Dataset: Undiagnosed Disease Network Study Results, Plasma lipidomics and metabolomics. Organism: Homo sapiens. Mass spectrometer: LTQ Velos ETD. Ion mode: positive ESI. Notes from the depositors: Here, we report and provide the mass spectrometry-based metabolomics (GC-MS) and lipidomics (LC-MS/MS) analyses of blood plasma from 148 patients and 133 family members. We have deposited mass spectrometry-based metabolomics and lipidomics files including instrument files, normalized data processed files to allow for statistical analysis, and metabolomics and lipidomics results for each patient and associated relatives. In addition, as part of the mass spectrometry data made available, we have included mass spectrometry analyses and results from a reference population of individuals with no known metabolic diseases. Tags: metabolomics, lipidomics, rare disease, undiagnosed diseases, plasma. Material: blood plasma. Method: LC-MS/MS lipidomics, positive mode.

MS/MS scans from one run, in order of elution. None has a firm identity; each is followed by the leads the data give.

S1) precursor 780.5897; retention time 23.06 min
strong (>30%): 420.3774
medium (5-30%): 361.2987 [C23H39NO2+•] 762.6843
weak (<5%): 421.0037 639.6572
Annotation: Tentative composition C45H83NO7P+.

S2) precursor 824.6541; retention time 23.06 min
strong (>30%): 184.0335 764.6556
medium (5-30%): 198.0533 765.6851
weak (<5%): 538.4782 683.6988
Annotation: Tentative composition C48H91NO7P+. This scan alone may not settle the call.

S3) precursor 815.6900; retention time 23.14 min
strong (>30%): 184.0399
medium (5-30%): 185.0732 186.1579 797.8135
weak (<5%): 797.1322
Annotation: A weak lead: SM 42:2;O2, C47H93N2O6P, [M+H]+. The selected precursor is its M+2 isotope peak.
